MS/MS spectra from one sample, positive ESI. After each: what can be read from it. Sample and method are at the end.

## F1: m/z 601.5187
high (above 33% of base peak) | 95.0855 [C7H11+]; 601.5179 [C39H69O4+ precursor]; 109.1011 [C8H13+]; 339.2890 [C21H39O3+]; 121.1011 [C9H13+]; 135.1167 [C10H15+]
mid (8-33%) | 97.1012 [C7H13+]; 123.1168 [C9H15+]; 107.0855 [C8H11+]; 93.0699 [C7H9+]; 149.1324 [C11H17+]; 265.2520 [C18H33O+]; 111.1168 [C8H15+]; 133.1012 [C10H13+]; 137.1321 [C10H17+]; 91.0542 [C7H7+]; 163.1481 [C12H19+]; 147.1168 [C11H15+]; 119.0853 [C9H11+]; 161.1324 [C12H17+]; 177.1635 [C13H21+]; 97.0647 [C6H9O+]; 245.2259 [C18H29+]; 313.2745 [C19H37O3+]; 247.2417 [C18H31+]
low (below 8%) | 111.0804 [C7H11O+]; 105.0699 [C8H9+]; 151.1479 [C11H19+]; 175.1478 [C13H19+]; 113.0960 [C7H13O+]; 125.0962 [C8H13O+]; 165.1637 [C12H21+]; 139.1113 [C9H15O+]; 179.1791 [C13H23+]; 191.1793 [C14H23+]; 263.2357 [C18H31O+]
Interpretation: Ion C39H69O4+, likely [M+H-H2O]+ of C39H70O5; structure open. tR 2974 s.

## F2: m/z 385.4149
high (above 33% of base peak) | 340.3937 [C23H50N+ loss of CH3NO]
Interpretation: Best ion formula, uncertain: C24H53N2O+. tR 2975 s.

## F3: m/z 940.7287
high (above 33% of base peak) | 283.2632 [C18H35O2+]; 227.2005 [C14H27O2+]; 255.2317 [C16H31O2+]
Interpretation: Tentatively CCCCCCCCCCCCCCCC(=O)OCCOCCOCCOCCOCCOCCOCCOCCOCCOCCOCCOC(=O)CCCCCCCCCCC or a related isomer (C50H98O14, [M+NH4]+). tR 2977 s.
Chance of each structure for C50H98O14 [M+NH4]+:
- CCCCCCCCCCCCCCCC(=O)OCCOCCOCCOCCOCCOCCOCCOCCOCCOCCOCCOC(=O)CCCCCCCCCCC 63%
- not listed 37%

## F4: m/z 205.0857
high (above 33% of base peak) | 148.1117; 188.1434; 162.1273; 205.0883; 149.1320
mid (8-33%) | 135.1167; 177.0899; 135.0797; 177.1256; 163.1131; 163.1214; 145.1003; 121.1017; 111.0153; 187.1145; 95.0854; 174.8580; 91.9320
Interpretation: Best ion formula, uncertain: C12H13O3+. The call may need more than this one scan. tR 2983 s.

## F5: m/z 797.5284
high (above 33% of base peak) | 459.2480; 339.2896 [C21H39O3+]; 120.9661
mid (8-33%) | 361.2713
low (below 8%) | 195.0029 [C3H9NaO6P+]; 441.2379; 313.2739; 365.3051; 433.2326; 184.0734; 265.2529
Interpretation: Best ion formula, uncertain: C42H79NaO10P+. tR 2984 s.

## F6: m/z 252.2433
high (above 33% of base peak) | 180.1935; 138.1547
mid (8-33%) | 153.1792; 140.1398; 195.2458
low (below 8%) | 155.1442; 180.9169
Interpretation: Ion formula C15H30N3+; adduct and structure open. This scan alone may not settle the call. Much of the strong signal is not assigned to this ion. tR 2986 s.

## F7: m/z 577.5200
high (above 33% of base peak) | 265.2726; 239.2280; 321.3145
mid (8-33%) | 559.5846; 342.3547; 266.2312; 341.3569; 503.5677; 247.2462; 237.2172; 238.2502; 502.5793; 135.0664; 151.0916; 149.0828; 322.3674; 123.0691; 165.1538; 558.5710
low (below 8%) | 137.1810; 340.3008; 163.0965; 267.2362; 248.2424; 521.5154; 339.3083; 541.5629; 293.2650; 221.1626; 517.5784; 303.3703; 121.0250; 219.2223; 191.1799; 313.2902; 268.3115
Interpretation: Ion formula C37H69O4+; adduct and structure open. This scan alone may not settle the call. tR 2987 s.

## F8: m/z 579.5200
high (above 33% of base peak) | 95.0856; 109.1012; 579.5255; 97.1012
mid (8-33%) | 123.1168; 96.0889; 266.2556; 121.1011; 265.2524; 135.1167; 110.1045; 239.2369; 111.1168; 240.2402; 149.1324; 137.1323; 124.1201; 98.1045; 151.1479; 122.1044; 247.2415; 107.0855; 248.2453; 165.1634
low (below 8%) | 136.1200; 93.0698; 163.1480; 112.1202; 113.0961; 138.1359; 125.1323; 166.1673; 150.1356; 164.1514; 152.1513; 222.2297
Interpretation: By mass alone: 165.1634 C12H21+, 163.1480 C12H19+, 151.1479 C11H19+, 149.1324 C11H17+, 137.1323 C10H17+, 135.1167 C10H15+, 125.1323 C9H17+, 123.1168 C9H15+, 121.1011 C9H13+, 111.1168 C8H15+, 109.1012 C8H13+, 107.0855 C8H11+, 97.1012 C7H13+, 95.0856 C7H11+, 93.0698 C7H9+. tR 2996 s.

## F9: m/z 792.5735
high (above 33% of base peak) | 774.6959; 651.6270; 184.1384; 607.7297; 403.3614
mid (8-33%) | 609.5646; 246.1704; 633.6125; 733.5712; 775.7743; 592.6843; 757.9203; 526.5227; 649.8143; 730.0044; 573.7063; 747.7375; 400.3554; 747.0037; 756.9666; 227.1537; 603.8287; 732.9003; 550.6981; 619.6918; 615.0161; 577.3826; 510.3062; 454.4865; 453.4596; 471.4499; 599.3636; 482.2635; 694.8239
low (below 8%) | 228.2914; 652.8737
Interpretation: Best ion formula, uncertain: C42H83NO10P+. Much of the strong signal is not assigned to this ion. tR 3000 s.

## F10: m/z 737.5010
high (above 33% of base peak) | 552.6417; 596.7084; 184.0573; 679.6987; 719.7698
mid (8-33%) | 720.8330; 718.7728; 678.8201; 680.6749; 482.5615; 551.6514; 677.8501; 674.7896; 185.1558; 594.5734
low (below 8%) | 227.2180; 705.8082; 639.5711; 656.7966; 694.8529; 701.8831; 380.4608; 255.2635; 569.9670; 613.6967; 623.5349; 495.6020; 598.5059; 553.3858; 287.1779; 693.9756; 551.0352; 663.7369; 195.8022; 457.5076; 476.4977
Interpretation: Best ion formula, uncertain: C37H74N2O10P+. This scan alone may not settle the call. Much of the strong signal is not assigned to this ion. tR 3000 s.

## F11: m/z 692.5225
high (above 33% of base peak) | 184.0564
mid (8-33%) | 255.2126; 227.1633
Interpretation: Best ion formula, uncertain: C37H75NO8P+. This scan alone may not settle the call. tR 3010 s.

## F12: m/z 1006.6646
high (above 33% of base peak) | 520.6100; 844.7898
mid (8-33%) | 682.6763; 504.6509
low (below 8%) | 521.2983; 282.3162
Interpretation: Ion formula C52H96NO17+; adduct and structure open. This scan alone may not settle the call. Much of the strong signal is not assigned to this ion. tR 3019 s.

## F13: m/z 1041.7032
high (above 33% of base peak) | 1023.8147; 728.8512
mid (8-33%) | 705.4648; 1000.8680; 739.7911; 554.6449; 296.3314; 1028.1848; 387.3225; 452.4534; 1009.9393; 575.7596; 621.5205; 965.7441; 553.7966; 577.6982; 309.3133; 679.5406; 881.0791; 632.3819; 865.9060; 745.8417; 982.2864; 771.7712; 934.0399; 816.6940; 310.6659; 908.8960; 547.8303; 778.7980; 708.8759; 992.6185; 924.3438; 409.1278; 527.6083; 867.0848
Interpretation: Best ion formula, uncertain: C52H101N2O18+. This ion alone may not settle the call. Much of the strong signal is not assigned to this ion. tR 3023 s.

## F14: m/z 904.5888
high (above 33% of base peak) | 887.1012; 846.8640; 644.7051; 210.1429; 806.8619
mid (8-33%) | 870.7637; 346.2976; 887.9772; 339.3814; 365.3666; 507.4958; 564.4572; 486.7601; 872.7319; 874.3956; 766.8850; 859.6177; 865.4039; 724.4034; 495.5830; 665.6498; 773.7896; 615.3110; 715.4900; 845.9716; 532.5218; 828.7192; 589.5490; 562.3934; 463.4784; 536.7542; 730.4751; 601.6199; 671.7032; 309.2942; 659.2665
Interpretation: Best ion formula, uncertain: C47H87NO13P+. This ion alone may not settle the call. Much of the strong signal is not assigned to this ion. tR 3027 s.

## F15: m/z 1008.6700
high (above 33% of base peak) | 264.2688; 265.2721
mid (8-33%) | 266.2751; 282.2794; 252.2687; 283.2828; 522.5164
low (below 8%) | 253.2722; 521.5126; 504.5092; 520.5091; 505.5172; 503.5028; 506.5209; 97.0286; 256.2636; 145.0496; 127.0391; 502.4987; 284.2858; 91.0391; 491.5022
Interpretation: Best ion formula, uncertain: C52H96NO17+. What was isolated is the M+2 isotope of that ion. tR 3028 s.

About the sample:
Sample origin: Homo sapiens
Instrument: LTQ Orbitrap Velos
Material: primary human airway epithelial cells
Treatment: icMERS-CoV infection
Method: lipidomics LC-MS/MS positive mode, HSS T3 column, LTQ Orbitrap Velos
Time: 0 h
Data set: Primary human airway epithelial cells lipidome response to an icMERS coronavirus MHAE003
